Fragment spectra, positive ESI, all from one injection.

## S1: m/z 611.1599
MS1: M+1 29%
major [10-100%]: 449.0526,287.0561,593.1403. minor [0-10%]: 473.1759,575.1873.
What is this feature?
Best ion formula, uncertain: C27H31O16+. This scan alone may not settle the call. Retention time: 35.9 min. CE 35.

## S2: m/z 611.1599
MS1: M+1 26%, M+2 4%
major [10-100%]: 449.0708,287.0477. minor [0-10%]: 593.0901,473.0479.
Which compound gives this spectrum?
Best ion formula, uncertain: C27H31O16+. Retention time: 35.9 min. CE 35.
Candidates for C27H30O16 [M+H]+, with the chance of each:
  Cyanidin-3,5-di-O-glucoside, [O-]c1cc(-c2[o+]c3cc(O)cc(OC4OC(CO)C(O)C(O)C4O)c3cc2OC2OC(CO)C(O)C(O)C2O)ccc1O, p=12%
  not listed, p=88%
Assigned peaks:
  m/z 449.0708 C20H17O12+

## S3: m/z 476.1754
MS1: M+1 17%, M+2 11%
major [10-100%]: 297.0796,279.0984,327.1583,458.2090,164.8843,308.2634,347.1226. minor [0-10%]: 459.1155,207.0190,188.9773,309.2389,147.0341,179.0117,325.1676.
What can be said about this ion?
The ion is C20H30NO12+. This scan alone may not settle the call. Some main peaks are unassigned, so the spectrum may be mixed. Retention time: 36.0 min. CE 35.

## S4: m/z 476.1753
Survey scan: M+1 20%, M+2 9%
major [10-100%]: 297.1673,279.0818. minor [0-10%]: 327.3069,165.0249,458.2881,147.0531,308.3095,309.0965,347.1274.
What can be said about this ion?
The ion is C20H30NO12+. This scan alone may not settle the call. Retention time: 36.0 min. CE 35.

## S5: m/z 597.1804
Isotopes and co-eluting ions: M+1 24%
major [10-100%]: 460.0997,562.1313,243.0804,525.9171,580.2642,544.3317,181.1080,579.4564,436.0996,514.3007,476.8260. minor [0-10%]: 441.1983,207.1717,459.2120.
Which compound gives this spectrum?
Best ion formula, uncertain: C27H33O15+. Retention time: 36.0 min. CE 35.

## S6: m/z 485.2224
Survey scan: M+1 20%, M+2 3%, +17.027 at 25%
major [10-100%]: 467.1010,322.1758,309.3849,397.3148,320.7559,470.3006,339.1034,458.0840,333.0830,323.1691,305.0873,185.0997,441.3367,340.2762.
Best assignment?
Precursor loses C6H10O5 to 323.1691. Retention time: 36.3 min. CE 35.

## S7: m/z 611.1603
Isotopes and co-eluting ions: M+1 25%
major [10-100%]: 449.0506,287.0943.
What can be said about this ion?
The ion is C27H31O16+. This scan alone may not settle the call. Some main peaks are unassigned, so the spectrum may be mixed. Retention time: 36.5 min. CE 35.

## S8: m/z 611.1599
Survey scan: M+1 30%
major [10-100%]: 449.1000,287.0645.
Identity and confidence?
The ion is C27H31O16+. This scan alone may not settle the call. Some main peaks are unassigned, so the spectrum may be mixed. Retention time: 36.5 min. CE 35.

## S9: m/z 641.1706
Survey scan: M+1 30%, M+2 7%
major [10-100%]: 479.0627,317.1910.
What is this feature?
The ion is C28H33O17+. This scan alone may not settle the call. Retention time: 36.6 min. CE 35.

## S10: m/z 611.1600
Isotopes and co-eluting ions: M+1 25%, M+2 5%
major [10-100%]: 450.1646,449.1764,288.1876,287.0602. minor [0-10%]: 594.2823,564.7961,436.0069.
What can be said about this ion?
Best ion formula, uncertain: C27H31O16+. This scan alone may not settle the call. Retention time: 36.6 min. CE 35.

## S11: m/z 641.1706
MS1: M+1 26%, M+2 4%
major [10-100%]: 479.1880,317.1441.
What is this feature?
The ion is C28H33O17+. This scan alone may not settle the call. Retention time: 36.6 min. CE 35.

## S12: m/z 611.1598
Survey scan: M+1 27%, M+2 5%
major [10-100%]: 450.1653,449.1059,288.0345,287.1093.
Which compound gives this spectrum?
The ion is C27H31O16+. This scan alone may not settle the call. Retention time: 36.6 min. CE 35.

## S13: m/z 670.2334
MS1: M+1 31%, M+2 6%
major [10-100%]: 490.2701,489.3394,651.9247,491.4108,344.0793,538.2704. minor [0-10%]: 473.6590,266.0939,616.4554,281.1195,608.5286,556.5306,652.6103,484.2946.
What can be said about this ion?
Best ion formula, uncertain: C30H40NO16+. This ion alone may not settle the call. Some main peaks are unassigned, so the spectrum may be mixed. Retention time: 36.6 min. CE 35.

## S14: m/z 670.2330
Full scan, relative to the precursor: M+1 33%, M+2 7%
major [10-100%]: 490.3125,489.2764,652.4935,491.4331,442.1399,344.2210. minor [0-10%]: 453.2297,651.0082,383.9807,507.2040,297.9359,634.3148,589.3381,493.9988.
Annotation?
Best ion formula, uncertain: C30H40NO16+. This ion alone may not settle the call. Some main peaks are unassigned, so the spectrum may be mixed. Retention time: 36.7 min. CE 35.

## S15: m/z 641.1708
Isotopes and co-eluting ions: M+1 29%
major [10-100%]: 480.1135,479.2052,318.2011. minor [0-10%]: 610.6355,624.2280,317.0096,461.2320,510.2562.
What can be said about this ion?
Best ion formula, uncertain: C28H33O17+. This scan alone may not settle the call. Retention time: 36.7 min. CE 35.

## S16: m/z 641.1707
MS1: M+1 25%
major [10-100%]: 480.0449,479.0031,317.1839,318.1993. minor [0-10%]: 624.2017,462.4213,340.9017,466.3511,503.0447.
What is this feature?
Best ion formula, uncertain: C28H33O17+. This scan alone may not settle the call. Some main peaks are unassigned, so the spectrum may be mixed. Retention time: 36.7 min. CE 35.

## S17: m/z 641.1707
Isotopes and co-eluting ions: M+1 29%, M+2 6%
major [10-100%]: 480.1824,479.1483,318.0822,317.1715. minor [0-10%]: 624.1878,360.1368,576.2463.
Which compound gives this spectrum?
Best ion formula, uncertain: C28H33O17+. This scan alone may not settle the call. Retention time: 36.7 min. CE 35.

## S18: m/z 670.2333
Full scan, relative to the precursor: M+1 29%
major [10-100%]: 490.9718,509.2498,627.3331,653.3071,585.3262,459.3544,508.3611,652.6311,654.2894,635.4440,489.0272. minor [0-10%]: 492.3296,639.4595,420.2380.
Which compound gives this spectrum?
The ion is C30H40NO16+. This ion alone may not settle the call. Some main peaks are unassigned, so the spectrum may be mixed. Retention time: 36.7 min. CE 35.

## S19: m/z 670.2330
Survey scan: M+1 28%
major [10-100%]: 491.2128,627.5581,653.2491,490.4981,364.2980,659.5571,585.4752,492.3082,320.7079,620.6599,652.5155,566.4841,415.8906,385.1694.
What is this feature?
The ion is C30H40NO16+. This ion alone may not settle the call. Some main peaks are unassigned, so the spectrum may be mixed. Retention time: 36.8 min. CE 35.

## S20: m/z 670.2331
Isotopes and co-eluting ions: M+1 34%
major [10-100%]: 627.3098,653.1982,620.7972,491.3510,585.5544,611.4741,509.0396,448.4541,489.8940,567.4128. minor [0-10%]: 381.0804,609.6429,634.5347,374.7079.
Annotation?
The ion is C30H40NO16+. This ion alone may not settle the call. Some main peaks are unassigned, so the spectrum may be mixed. Retention time: 36.8 min. CE 35.

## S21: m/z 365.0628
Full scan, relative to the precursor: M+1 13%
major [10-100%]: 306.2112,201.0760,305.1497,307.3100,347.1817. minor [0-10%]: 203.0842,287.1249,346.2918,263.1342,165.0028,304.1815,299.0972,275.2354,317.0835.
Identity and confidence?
The ion is C15H18KO8+. This ion alone may not settle the call. Some main peaks are unassigned, so the spectrum may be mixed. Retention time: 36.9 min. CE 35.

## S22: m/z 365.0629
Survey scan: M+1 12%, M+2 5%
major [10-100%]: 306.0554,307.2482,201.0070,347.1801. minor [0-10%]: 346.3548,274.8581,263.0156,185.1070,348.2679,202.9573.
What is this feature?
The ion is C15H18KO8+. This ion alone may not settle the call. Some main peaks are unassigned, so the spectrum may be mixed. Retention time: 36.9 min. CE 35.

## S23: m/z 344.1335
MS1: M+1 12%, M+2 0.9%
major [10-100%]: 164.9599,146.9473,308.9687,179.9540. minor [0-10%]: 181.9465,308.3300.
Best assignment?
The ion is C15H22NO8+. This scan alone may not settle the call. Some main peaks are unassigned, so the spectrum may be mixed. Retention time: 36.9 min. CE 35.

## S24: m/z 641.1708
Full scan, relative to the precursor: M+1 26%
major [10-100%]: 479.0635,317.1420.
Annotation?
The ion is C28H33O17+. This scan alone may not settle the call. Retention time: 36.9 min. CE 35.

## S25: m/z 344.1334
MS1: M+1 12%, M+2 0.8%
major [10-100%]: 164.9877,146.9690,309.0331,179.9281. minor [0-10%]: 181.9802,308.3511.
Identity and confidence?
The ion is C15H22NO8+. This scan alone may not settle the call. Some main peaks are unassigned, so the spectrum may be mixed. Retention time: 37.0 min. CE 35.

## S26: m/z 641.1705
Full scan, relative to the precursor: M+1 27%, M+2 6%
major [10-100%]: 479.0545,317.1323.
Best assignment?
The ion is C28H33O17+. This scan alone may not settle the call. Some main peaks are unassigned, so the spectrum may be mixed. Retention time: 37.0 min. CE 35.

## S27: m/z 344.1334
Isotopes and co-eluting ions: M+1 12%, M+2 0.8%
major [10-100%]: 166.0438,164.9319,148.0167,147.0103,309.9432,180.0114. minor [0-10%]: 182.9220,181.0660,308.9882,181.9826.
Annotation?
The ion is C15H22NO8+. This scan alone may not settle the call. Some main peaks are unassigned, so the spectrum may be mixed. Retention time: 37.0 min. CE 35.

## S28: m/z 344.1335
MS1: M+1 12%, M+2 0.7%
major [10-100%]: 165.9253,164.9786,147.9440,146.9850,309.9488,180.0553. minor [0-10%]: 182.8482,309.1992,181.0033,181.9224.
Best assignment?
The ion is C15H22NO8+. This scan alone may not settle the call. Some main peaks are unassigned, so the spectrum may be mixed. Retention time: 37.0 min. CE 35.

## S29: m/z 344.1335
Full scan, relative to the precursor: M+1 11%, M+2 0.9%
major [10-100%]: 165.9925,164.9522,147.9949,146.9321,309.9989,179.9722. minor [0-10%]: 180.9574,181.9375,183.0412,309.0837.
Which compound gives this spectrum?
The ion is C15H22NO8+. This scan alone may not settle the call. Some main peaks are unassigned, so the spectrum may be mixed. Retention time: 37.0 min. CE 35.

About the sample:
Listed for the study as a whole: Petroselinum crispum, blank sample
Acquired on: LTQ-FT (Thermo Fisher Scientific)
Sample metadata: cultivar: Paramount; treatment: greenhouse grown; organism: Petroselinum crispum; tissue: shoot
Study: LC-MS analysis of parsley
